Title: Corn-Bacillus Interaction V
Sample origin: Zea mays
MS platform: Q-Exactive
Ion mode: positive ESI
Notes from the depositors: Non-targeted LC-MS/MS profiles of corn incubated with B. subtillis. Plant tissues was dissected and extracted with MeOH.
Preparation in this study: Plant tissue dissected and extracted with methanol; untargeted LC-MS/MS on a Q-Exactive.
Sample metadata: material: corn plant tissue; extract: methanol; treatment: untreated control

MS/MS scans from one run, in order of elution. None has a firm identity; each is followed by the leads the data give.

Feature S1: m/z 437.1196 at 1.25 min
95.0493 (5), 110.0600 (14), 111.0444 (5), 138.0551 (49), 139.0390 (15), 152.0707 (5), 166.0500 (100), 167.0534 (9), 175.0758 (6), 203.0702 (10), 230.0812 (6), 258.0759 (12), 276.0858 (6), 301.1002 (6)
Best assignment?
Candidate ion formulas, none certain: C19H21N2O10+ (92% of fragment height).

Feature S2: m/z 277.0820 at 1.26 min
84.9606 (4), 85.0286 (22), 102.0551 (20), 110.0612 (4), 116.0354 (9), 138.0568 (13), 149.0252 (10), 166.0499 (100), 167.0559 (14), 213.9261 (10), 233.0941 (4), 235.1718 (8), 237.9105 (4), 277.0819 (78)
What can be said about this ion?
Best ion formula, uncertain: C13H13N2O5+. This ion alone may not settle the call.
Fragment ions: 85.0286 = C4H5O2+; 102.0551 = C4H8NO2+; 166.0499 = C8H8NO3+; 277.0819 = C13H13N2O5+ precursor

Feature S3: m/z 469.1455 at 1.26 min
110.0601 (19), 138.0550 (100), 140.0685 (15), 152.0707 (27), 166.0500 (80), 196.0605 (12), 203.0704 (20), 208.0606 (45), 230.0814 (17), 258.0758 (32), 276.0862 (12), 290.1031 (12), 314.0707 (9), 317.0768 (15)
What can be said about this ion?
Candidate ion formulas, none certain: C20H25N2O11+ (96% of fragment height).

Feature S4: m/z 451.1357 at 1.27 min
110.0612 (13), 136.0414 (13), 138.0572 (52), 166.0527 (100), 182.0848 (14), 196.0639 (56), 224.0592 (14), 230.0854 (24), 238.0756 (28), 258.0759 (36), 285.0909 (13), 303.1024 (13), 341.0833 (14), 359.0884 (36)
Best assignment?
Best ion formula, uncertain: C20H23N2O10+.
Fragment ions: 166.0527 = C11H6N2+•; 182.0848 = C12H10N2+•; 196.0639 = C12H8N2O+•; 224.0592 = C13H8N2O2+•; 230.0854 = C16H10N2+•; 258.0759 = C14H12NO4+; 359.0884 = C17H15N2O7+ (C3H8O3 lost)

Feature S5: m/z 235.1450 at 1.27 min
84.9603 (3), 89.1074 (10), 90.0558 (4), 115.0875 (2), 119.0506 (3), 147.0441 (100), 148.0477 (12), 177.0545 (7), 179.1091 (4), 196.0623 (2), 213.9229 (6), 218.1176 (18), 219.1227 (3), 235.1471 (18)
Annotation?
Likely Coumaroyl putrescin, NCCCCNC(=O)C=Cc1ccc(O)cc1 (C13H18N2O2, [M+H]+). Class: Cinnamic acids and derivatives.
Chance of each structure for C13H18N2O2 [M+H]+: Coumaroyl putrescin, NCCCCNC(=O)C=Cc1ccc(O)cc1, p=77%; not listed, p=23%
Fragment ions: 89.1074 = C4H13N2+ from *NCCCCN; 90.0558 = C3H8NO2+; 147.0441 = C9H7O2+ coumaroyl acylium; 218.1176 = C13H16NO2+ (NH3 lost)

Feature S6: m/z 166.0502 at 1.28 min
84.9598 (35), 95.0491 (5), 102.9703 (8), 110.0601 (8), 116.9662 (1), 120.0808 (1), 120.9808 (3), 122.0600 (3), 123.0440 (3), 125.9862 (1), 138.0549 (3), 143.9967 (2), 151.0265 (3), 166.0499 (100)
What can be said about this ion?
The ion is C8H8NO3+. Possibly formed in the source.

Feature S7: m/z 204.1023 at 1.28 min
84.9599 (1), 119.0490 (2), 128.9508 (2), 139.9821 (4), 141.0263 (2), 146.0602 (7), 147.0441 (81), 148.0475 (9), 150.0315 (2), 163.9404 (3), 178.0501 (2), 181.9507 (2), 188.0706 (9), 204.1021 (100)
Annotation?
Likely formula C12H13NO2 ([M+H]+, ion C12H14NO2+).
Chance of each structure: N-cyclopropyl-3-(4-hydroxyphenyl)prop-2-enamide, O=C(C=Cc1ccc(O)cc1)NC1CC1 as [M+H]+, p=46%; 3-(4-hydroxyphenyl)-N-prop-2-enylprop-2-enamide, C=CCNC(=O)C=Cc1ccc(O)cc1 as [M+H]+, p=4%; 3-(4-hydroxyphenyl)-N-[(2R)-2-hydroxypropyl]prop-2-enamide, CC(O)CNC(=O)C=Cc1ccc(O)cc1 as [M+H-H2O]+, p=4%; not listed, p=46%
Fragment ions: 146.0602 = C9H8NO+ (C3H6O lost); 147.0441 = C9H7O2+ (C3H7N lost); 188.0706 = C11H10NO2+ (CH4 lost); 204.1021 = C12H14NO2+ precursor

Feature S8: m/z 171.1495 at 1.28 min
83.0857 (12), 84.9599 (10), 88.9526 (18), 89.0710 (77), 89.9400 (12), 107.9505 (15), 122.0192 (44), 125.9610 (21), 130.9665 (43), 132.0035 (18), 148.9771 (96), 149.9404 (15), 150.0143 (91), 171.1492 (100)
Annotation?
Best ion formula, uncertain: C9H19N2O+. This scan alone may not settle the call. Some main peaks are unassigned, so the spectrum may be mixed.

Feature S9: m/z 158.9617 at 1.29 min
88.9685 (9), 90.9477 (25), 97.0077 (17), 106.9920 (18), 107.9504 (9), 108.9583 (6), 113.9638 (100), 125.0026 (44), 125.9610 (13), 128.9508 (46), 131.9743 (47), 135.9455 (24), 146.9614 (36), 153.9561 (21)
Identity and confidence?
Reads as inorganic or metal-containing ion.

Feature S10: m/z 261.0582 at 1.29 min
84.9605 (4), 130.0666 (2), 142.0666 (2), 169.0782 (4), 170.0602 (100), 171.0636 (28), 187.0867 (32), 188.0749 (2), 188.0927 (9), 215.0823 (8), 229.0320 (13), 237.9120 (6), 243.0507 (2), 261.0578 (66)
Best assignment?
Best ion formula, uncertain: C8H14NaO8+. Some main peaks are unassigned, so the spectrum may be mixed.

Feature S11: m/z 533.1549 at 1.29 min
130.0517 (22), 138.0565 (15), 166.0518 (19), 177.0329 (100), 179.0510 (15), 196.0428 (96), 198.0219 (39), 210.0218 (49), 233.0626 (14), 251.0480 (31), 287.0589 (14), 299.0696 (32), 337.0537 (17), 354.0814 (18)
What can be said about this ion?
Likely formula C20H28N4O11S ([M+H]+, ion C20H29N4O11S+).
Fragment ions: 130.0517 = C8H6N2+•; 179.0510 = C8H9N3S+•; 196.0428 = C9H10NO2S+; 198.0219 = C8H8NO3S+; 210.0218 = C9H8NO3S+; 299.0696 = C12H15N2O5S+

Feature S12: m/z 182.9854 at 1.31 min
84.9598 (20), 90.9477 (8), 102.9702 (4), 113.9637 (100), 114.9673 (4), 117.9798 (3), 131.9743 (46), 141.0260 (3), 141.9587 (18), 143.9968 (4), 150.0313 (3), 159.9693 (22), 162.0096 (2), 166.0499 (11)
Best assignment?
Reads as inorganic or metal-containing ion.

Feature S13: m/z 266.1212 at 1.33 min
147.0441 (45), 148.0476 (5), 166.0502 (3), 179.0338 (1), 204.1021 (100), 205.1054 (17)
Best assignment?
Likely formula C14H20NO2S ([M]+, ion C14H20NO2S+).
Chance of each structure for C14H20NO2S [M]+: C[S+](C)CCCNC(=O)C=Cc1ccc(O)cc1 (in silico), p=24%; not listed, p=76%
Fragment ions: 147.0441 = C9H7O2+; 204.1021 = C12H14NO2+ (C2H6S lost)

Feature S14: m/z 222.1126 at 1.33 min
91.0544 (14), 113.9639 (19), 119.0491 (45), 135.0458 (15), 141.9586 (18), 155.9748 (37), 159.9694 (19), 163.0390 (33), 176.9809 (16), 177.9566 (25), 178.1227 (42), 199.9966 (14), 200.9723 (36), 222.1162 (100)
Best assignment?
Mass differences fit CO2 to 178.1227, C3H9N to 163.0390. By mass alone: 91.0544 C7H7+.

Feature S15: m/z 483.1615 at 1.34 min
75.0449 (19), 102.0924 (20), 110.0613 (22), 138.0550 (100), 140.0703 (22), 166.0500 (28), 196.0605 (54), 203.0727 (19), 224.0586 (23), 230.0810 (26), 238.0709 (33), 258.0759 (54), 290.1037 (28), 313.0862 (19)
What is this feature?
Best ion formula, uncertain: C21H27N2O11+.
Fragment ions: 75.0449 = C3H7O2+; 102.0924 = C5H12NO+; 138.0550 = C7H8NO2+; 140.0703 = C7H10NO2+; 166.0500 = C8H8NO3+; 196.0605 = C9H10NO4+; 203.0727 = C15H9N+•; 224.0586 = C13H8N2O2+•; 230.0810 = C13H12NO3+; 238.0709 = C11H12NO5+; 258.0759 = C14H12NO4+; 290.1037 = C15H16NO5+; 313.0862 = C9H17N2O10+

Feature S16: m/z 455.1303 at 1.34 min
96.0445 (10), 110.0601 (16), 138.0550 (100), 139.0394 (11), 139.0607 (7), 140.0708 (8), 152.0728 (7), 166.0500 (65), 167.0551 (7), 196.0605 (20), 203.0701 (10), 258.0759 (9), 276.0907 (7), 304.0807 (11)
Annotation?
By mass alone: 139.0394 C7H7O3+.

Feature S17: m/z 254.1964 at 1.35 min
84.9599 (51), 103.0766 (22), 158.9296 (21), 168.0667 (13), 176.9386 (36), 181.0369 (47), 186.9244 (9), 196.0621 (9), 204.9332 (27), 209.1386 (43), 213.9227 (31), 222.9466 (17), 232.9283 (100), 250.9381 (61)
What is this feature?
Best ion formula, uncertain: C11H28NO5+. This scan alone may not settle the call. Some main peaks are unassigned, so the spectrum may be mixed.

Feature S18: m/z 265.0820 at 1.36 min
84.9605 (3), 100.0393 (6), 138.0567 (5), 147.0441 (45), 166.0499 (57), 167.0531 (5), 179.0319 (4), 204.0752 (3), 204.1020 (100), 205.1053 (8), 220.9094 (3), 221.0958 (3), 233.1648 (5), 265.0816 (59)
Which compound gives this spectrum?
Likely formula C12H12N2O5 ([M+H]+, ion C12H13N2O5+). This scan alone may not settle the call.
Fragment ions: 100.0393 = C4H6NO2+; 147.0441 = C9H7O2+; 166.0499 = C8H8NO3+ (C4H5NO2 lost); 265.0816 = C12H13N2O5+ precursor

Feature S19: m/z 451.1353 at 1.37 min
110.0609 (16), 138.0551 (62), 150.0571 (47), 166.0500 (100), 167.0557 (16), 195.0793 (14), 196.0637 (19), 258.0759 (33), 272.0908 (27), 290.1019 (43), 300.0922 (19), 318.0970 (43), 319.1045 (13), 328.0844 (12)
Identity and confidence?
By mass alone: 110.0609 C6H8NO+.

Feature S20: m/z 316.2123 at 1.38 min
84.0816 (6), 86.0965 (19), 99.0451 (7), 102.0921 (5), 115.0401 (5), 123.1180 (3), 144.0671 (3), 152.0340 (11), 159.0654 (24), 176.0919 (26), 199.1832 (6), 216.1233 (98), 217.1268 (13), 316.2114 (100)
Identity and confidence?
Tentatively COC(=O)CCC(=O)OCCN1C(C)(C)CC(O)CC1(C)C (C16H29NO5, [M+H]+).
Chance of each structure for C16H29NO5 [M+H]+: COC(=O)CCC(=O)OCCN1C(C)(C)CC(O)CC1(C)C, p=62%; C=C(CC(=O)OC)OOCCN1C(C)(C)CC(O)CC1(C)C, p=6%; COC(=O)CCC(=O)OCCN1C(C)(C)CCC(O)C1(C)C, p=3%; not listed, p=29%
Fragment ions: 84.0816 = C5H10N+; 86.0965 = C5H12N+; 99.0451 = C5H7O2+; 102.0921 = C5H12NO+; 152.0340 = C7H6NO3+; 159.0654 = C7H11O4+; 176.0919 = C7H14NO4+; 216.1233 = C10H18NO4+; 316.2114 = C16H30NO5+ precursor

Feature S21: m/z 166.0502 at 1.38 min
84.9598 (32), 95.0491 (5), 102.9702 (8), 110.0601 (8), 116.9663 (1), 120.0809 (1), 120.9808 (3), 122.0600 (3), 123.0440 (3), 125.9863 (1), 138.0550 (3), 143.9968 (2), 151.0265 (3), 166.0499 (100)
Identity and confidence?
Probably not a sample metabolite as such: calcium adduct ion, CaC2H12N3O3+.

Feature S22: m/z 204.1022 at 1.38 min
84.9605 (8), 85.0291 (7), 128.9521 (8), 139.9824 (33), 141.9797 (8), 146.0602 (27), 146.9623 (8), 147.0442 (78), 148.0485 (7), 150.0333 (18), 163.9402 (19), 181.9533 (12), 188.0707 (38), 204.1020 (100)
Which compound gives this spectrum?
Best ion formula, uncertain: C12H14NO2+.
Chance of each structure: N-cyclopropyl-3-(4-hydroxyphenyl)prop-2-enamide, O=C(C=Cc1ccc(O)cc1)NC1CC1 as [M+H]+, p=26%; CC(CO)NC(=O)C=Cc1ccc(O)cc1 as [M+H-H2O]+, p=10%; 3-(4-hydroxyphenyl)-N-[(2R)-2-hydroxypropyl]prop-2-enamide, CC(O)CNC(=O)C=Cc1ccc(O)cc1 as [M+H-H2O]+, p=8%; not listed, p=56%
Fragment ions: 85.0291 = C4H5O2+; 146.0602 = C9H8NO+ (C3H6O lost); 147.0442 = C9H7O2+ (C3H7N lost); 188.0707 = C11H10NO2+ (CH4 lost); 204.1020 = C12H14NO2+ precursor

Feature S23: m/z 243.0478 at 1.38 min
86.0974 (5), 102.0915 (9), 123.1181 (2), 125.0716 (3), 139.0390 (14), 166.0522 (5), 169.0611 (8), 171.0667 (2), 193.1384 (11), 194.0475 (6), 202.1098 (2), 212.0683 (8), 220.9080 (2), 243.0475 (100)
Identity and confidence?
Unassigned.

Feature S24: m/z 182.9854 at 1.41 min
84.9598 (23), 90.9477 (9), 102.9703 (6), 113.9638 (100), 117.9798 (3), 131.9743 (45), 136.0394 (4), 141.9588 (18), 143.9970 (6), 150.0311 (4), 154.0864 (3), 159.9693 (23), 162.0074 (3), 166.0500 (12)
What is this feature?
Reads as inorganic or metal-containing ion.

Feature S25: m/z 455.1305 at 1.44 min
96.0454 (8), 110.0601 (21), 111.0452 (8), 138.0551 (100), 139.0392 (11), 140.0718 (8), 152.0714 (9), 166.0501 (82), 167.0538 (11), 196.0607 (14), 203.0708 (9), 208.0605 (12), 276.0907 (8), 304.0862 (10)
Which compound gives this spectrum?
By mass alone: 152.0714 C8H10NO2+, 96.0454 C5H6NO+.

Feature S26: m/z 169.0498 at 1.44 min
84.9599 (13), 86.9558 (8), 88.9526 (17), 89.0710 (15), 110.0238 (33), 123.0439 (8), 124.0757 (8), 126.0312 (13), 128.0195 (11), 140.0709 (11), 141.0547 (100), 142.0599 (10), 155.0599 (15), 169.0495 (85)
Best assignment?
Likely formula C8H8O4 ([M+H]+, ion C8H9O4+).

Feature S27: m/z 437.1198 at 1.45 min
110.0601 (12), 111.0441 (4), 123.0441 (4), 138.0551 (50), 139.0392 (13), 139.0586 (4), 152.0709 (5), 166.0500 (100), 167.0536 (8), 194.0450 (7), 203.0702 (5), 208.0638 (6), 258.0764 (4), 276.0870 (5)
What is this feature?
By mass alone: 152.0709 C8H10NO2+. Candidate ion formulas, none certain: C20H25N2O5S2+ (100% of fragment height).

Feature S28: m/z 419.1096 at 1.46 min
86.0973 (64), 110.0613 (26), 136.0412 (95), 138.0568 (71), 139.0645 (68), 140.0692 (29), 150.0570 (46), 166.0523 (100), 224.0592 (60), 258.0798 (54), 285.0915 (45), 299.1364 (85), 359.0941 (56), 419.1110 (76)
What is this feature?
Probably not a sample metabolite as such: calcium adduct ion, CaC15H25NO10+. This scan alone may not settle the call.

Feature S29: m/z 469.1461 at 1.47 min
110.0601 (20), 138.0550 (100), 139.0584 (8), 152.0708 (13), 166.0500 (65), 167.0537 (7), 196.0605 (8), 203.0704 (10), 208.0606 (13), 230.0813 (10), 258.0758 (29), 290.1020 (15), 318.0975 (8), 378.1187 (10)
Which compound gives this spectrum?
Reads as metal adduct ion.
